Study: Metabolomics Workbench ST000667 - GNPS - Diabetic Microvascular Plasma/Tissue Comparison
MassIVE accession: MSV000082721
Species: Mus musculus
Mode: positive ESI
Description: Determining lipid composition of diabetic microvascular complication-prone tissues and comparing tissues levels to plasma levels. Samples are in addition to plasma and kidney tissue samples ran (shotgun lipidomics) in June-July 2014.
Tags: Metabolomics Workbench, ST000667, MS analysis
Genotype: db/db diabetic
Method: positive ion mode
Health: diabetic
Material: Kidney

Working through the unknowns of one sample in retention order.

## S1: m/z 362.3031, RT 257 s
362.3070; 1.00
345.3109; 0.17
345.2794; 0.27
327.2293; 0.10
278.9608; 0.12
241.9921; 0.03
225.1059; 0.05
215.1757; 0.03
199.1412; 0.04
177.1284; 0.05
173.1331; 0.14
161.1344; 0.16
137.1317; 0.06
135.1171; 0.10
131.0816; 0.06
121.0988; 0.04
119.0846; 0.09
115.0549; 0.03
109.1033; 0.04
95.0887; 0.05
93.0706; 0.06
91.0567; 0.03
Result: The ion is C23H40NO2+.

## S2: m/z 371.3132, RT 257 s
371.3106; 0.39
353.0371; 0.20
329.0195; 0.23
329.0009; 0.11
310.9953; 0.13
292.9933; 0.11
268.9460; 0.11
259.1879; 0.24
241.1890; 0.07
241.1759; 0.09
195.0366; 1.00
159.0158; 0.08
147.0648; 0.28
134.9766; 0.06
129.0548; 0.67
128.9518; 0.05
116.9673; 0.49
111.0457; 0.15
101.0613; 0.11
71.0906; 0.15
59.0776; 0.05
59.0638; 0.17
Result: The ion is C22H43O4+. A better scan would help confirm this.

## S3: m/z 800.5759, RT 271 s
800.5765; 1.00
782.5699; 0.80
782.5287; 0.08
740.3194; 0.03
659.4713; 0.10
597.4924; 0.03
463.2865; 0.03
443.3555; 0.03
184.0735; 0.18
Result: Tentatively the lipid PC 36:3;O (C44H82NO9P, [M+H]+). Estimated probability 0.57.
Peak assignments: 800.5765 precursor | 782.5699 C44H81NO8P+ (H2O lost) | 659.4713 C36H68O8P+ | 184.0735 C5H15NO4P+

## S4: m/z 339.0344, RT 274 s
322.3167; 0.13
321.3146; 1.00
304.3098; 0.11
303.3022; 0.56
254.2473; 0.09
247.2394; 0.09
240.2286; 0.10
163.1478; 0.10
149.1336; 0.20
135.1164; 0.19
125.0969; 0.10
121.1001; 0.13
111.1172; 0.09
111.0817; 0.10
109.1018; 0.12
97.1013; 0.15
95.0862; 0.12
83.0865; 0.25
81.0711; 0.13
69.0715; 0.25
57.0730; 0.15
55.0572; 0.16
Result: Small ions: 111.1172 C8H15+, 111.0817 C7H11O+, 109.1018 C8H13+, 97.1013 C7H13+, 95.0862 C7H11+, 83.0865 C6H11+, 81.0711 C6H9+.

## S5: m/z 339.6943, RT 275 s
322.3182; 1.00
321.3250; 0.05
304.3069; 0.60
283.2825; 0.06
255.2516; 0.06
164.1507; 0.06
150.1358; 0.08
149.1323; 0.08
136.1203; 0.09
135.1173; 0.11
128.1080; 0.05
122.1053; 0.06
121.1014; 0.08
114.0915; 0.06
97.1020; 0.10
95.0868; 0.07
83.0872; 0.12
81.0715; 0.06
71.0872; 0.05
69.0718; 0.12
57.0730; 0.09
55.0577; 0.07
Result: Small ions: 135.1173 C10H15+, 121.1014 C9H13+, 97.1020 C7H13+, 95.0868 C7H11+.

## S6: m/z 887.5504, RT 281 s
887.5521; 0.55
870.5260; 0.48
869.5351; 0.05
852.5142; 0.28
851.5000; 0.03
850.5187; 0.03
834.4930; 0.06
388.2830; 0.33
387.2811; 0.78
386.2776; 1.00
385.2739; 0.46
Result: Neutral losses: NH3 to 870.5260, H2O + NH3 to 852.5142.

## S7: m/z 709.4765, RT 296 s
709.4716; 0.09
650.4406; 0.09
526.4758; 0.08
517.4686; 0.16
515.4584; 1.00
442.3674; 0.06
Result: Best ion formula, uncertain: C40H70O8P+. This ion alone may not settle the call. Estimated probability 0.58.
Peak assignments: 515.4584 C31H64O3P+

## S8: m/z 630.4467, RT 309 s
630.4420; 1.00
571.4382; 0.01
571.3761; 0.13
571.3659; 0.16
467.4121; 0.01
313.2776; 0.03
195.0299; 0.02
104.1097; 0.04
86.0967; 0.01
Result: Neutral losses: C3H9N to 571.3761. Formula candidates: C34H65NO7P+, score 0.27.

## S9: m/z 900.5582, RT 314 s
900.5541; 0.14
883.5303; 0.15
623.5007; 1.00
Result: Ion C47H83NO13P+, likely [M+NH4]+ of C47H79O13P; structure open. Estimated probability 0.90.
Peak assignments: 900.5541 precursor | 883.5303 C47H80O13P+ (NH3 lost)

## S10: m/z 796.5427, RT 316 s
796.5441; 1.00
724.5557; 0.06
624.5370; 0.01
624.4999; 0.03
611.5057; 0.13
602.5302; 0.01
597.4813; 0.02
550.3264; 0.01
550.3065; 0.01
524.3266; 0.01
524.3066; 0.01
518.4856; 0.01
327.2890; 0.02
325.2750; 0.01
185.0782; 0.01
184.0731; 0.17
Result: Best ion formula, uncertain: C44H79NO9P+. Estimated probability 0.52.
Peak assignments: 796.5441 precursor | 327.2890 C20H39O3+ | 325.2750 C20H37O3+ | 184.0731 C5H15NO4P+

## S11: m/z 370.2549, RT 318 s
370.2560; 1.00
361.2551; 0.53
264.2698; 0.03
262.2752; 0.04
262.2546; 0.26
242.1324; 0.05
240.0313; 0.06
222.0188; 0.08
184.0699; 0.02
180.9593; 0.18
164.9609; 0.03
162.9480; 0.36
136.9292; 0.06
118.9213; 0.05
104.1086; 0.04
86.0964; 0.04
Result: Small ions: 104.1086 C5H14NO+, 86.0964 C5H12N+.

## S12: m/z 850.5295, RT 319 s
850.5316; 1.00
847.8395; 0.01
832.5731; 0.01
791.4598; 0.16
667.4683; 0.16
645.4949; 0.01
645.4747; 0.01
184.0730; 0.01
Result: Ion C48H78NNaO8P+, likely [M+Na]+ of C48H78NO8P; structure open. Estimated probability 0.85.
Peak assignments: 850.5316 precursor | 791.4598 C45H69NaO8P+ (C3H9N lost)

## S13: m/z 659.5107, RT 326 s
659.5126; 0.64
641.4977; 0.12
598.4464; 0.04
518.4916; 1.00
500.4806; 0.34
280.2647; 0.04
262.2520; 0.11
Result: Tentatively the lipid PE-Cer 34:2;O2 (C36H71N2O6P, [M+H]+). Estimated probability 0.52.
Peak assignments: 659.5126 precursor | 518.4916 C34H64NO2+ | 280.2647 C18H34NO+ | 262.2520 C18H32N+

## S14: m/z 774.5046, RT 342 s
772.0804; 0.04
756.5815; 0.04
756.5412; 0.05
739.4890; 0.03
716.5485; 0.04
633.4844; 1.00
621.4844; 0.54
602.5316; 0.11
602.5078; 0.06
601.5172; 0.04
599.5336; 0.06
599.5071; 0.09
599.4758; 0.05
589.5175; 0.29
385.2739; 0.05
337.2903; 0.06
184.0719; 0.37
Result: Best ion formula, uncertain: C44H73NO8P+.

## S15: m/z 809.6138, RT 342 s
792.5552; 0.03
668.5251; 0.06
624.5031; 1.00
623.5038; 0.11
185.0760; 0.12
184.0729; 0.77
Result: Ion C46H86N2O7P+, likely [M+NH4]+ of C46H82NO7P; structure open. Estimated probability 0.72.
Peak assignments: 184.0729 C5H15NO4P+

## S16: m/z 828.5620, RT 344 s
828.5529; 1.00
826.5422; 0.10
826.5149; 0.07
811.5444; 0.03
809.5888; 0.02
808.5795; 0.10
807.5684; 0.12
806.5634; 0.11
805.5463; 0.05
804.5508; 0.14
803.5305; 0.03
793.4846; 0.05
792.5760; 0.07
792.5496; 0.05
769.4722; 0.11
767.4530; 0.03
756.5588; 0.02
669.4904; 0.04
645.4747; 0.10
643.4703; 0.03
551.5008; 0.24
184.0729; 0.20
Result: Neutral losses: NH3 to 811.5444, 2 H2O to 792.5496.

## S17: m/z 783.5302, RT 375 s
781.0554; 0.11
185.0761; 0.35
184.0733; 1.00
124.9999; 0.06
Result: Likely the lipid PC 34:6;O (C42H72NO9P, [M+NH4]+). Estimated probability 0.74.
Peak assignments: 184.0733 C5H15NO4P+ | 124.9999 C2H6O4P+

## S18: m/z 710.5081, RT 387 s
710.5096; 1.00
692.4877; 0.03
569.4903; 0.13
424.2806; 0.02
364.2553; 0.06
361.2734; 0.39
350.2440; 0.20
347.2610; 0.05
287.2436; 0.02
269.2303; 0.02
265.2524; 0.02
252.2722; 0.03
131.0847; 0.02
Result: Best ion formula, uncertain: C40H73NO7P+.
Peak assignments: 710.5096 precursor | 424.2806 C20H43NO6P+ | 361.2734 C23H37O3+ | 350.2440 C17H37NO4P+ | 347.2610 C22H35O3+ | 265.2524 C18H33O+ | 131.0847 C10H11+

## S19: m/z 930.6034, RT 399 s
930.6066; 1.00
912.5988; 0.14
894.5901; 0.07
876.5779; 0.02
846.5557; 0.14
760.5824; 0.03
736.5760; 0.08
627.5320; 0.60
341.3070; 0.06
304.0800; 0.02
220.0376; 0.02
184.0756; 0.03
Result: Neutral losses: H2O to 912.5988, 2 H2O to 894.5901.

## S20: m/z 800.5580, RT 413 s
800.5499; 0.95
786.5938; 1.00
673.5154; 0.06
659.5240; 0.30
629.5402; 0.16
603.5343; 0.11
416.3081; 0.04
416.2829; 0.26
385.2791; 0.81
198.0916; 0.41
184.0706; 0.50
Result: Best ion formula, uncertain: C47H79NO7P+.

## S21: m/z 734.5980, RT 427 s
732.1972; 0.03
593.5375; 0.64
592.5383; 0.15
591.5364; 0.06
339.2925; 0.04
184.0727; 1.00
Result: Formula candidates: C41H85NO7P+, score 0.23.

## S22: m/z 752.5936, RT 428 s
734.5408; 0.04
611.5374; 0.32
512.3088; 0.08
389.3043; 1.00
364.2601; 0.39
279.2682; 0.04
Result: Formula candidates: C42H84NNaO6P+, score 0.09.
